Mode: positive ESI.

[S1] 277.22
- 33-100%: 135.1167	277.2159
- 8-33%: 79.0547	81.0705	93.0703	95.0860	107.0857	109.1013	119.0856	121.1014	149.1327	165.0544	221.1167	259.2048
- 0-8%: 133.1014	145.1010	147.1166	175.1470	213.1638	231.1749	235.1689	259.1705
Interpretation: Unknown. Retention 6.3 min.

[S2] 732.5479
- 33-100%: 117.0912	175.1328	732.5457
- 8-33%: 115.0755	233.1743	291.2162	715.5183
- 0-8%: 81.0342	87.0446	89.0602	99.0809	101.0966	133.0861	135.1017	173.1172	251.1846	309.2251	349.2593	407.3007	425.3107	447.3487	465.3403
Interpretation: Low-mass fragments fit 89.0602 C4H9O2+. Retention 6.3 min.

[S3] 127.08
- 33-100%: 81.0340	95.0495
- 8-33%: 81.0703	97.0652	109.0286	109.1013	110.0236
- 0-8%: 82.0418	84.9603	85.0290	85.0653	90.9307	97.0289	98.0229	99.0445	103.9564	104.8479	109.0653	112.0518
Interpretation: Unknown. Retention 6.3 min.

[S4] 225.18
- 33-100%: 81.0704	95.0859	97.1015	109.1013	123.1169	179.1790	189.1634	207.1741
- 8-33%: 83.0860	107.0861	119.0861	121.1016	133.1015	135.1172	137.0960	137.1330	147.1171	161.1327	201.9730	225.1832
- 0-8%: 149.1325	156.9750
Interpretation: Not annotated. Retention 6.3 min.

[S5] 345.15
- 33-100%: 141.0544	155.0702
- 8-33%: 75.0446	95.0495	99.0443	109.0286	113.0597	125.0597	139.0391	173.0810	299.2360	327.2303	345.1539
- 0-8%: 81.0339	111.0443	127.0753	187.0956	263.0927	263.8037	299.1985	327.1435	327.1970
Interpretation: Low-mass fragments fit 75.0446 C3H7O2+. Retention 6.3 min.

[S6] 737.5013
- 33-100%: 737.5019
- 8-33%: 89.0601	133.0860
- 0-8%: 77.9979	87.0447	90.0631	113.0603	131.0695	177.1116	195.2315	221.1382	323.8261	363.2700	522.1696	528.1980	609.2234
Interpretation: Low-mass fragments fit 113.0603 C6H9O2+, 89.0601 C4H9O2+, 87.0447 C4H7O2+. Commonly read as 89.0601 (polyethylene glycol unit), though other structures fit. Retention 6.3 min.

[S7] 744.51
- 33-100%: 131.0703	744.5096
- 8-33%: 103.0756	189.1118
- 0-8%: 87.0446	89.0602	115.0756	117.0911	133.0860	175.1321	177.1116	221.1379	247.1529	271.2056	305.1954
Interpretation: Low-mass fragments fit 89.0602 C4H9O2+. Retention 6.3 min.

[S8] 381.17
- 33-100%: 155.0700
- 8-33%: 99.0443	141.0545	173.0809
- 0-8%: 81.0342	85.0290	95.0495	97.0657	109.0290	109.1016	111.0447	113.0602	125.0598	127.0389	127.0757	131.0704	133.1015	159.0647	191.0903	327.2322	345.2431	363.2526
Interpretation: Low-mass fragments fit 85.0290 C4H5O2+. Retention 6.3 min.

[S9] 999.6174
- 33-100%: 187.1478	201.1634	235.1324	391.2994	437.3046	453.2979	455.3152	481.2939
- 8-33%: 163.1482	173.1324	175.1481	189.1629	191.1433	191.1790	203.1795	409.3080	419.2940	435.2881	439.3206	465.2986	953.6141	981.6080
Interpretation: Low-mass fragments fit 173.1324 C13H17+, 163.1482 C12H19+. Retention 6.3 min.

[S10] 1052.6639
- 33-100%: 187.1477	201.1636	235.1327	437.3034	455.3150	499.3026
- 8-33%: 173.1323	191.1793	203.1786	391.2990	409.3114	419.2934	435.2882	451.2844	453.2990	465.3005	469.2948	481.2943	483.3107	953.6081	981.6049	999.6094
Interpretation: Low-mass fragments fit 173.1323 C13H17+. Retention 6.3 min.

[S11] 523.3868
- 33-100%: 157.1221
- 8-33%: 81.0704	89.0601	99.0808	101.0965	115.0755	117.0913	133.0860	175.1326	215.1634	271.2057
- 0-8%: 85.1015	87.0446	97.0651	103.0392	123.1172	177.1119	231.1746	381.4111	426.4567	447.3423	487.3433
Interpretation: Low-mass fragments fit 89.0601 C4H9O2+, 87.0446 C4H7O2+, 81.0704 C6H9+. Commonly read as 89.0601 (polyethylene glycol unit), though other structures fit. Retention 6.4 min.

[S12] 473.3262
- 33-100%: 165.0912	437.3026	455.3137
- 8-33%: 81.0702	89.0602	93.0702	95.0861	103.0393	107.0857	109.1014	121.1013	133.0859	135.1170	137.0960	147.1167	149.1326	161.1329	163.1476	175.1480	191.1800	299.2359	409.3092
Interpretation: Low-mass fragments fit 161.1329 C12H17+, 149.1326 C11H17+, 147.1167 C11H15+, 135.1170 C10H15+, 121.1013 C9H13+, 109.1014 C8H13+, 107.0857 C8H11+, 103.0393 C4H7O3+, 95.0861 C7H11+, 93.0702 C7H9+, 89.0602 C4H9O2+, 81.0702 C6H9+. Commonly read as 89.0602 (polyethylene glycol unit), though other structures fit. Retention 6.4 min.

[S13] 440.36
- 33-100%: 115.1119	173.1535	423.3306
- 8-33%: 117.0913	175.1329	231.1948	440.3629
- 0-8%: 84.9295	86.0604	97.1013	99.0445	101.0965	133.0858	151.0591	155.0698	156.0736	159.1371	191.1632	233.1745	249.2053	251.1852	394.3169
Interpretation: Unassigned. Retention 6.4 min.

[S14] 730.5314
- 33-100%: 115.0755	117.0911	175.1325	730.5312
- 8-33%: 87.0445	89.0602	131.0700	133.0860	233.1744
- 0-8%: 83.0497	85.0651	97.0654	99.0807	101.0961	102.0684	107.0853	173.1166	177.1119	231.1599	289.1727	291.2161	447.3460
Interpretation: Low-mass fragments fit 97.0654 C6H9O+, 89.0602 C4H9O2+, 87.0445 C4H7O2+. Retention 6.4 min.

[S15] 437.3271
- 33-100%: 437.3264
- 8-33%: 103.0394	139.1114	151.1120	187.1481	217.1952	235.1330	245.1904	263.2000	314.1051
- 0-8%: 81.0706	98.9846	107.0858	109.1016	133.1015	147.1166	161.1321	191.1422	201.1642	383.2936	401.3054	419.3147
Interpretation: Low-mass fragments fit 161.1321 C12H17+, 147.1166 C11H15+, 133.1015 C10H13+, 109.1016 C8H13+, 107.0858 C8H11+, 103.0394 C4H7O3+, 81.0706 C6H9+. Retention 6.4 min.

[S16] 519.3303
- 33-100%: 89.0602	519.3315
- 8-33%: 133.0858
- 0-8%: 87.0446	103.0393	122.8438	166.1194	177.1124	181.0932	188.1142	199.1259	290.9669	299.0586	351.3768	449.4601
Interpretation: Low-mass fragments fit 103.0393 C4H7O3+, 89.0602 C4H9O2+, 87.0446 C4H7O2+. Commonly read as 89.0602 (polyethylene glycol unit), though other structures fit. Retention 6.4 min.

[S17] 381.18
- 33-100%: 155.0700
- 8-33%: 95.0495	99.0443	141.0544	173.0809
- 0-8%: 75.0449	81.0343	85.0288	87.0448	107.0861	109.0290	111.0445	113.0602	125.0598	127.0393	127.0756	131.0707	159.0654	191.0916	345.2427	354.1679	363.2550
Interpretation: Low-mass fragments fit 85.0288 C4H5O2+. Retention 6.4 min.

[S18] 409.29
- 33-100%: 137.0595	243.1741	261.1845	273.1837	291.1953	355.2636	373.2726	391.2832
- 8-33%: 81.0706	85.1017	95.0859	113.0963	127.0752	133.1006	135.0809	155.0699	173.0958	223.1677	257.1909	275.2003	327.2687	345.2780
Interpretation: Low-mass fragments fit 95.0859 C7H11+, 85.1017 C6H13+, 81.0706 C6H9+. Retention 6.5 min.

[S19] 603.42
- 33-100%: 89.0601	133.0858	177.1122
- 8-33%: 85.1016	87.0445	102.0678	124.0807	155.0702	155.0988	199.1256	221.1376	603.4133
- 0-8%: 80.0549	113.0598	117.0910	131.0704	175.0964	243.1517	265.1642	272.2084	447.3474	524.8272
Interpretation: Low-mass fragments fit 89.0601 C4H9O2+, 87.0445 C4H7O2+, 85.1016 C6H13+. Commonly read as 89.0601 (polyethylene glycol unit), though other structures fit. Retention 6.5 min.

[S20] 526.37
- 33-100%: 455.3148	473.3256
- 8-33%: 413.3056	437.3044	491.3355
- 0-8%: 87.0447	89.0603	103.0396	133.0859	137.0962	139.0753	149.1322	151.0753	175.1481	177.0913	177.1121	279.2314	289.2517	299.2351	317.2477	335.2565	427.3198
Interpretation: Low-mass fragments fit 89.0603 C4H9O2+. Retention 6.5 min.

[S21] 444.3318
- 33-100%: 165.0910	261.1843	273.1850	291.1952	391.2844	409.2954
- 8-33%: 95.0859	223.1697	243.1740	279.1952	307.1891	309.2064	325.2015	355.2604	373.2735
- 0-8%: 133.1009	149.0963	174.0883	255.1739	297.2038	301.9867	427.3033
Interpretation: Low-mass fragments fit 133.1009 C10H13+, 95.0859 C7H11+. Retention 6.5 min.

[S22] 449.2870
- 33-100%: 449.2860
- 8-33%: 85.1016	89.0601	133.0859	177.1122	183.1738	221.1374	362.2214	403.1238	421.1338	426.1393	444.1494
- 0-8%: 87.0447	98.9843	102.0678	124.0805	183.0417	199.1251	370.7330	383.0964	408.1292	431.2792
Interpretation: Low-mass fragments fit 89.0601 C4H9O2+, 87.0447 C4H7O2+, 85.1016 C6H13+. Commonly read as 89.0601 (polyethylene glycol unit), though other structures fit. Retention 6.5 min.

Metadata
Organism or sample type: Homo sapiens
Instrument: Q Exactive
Run details: material: feces; method: Q Exactive
Data set: AMG SeedGrant
Keywords: fecal, American gut, uk gut
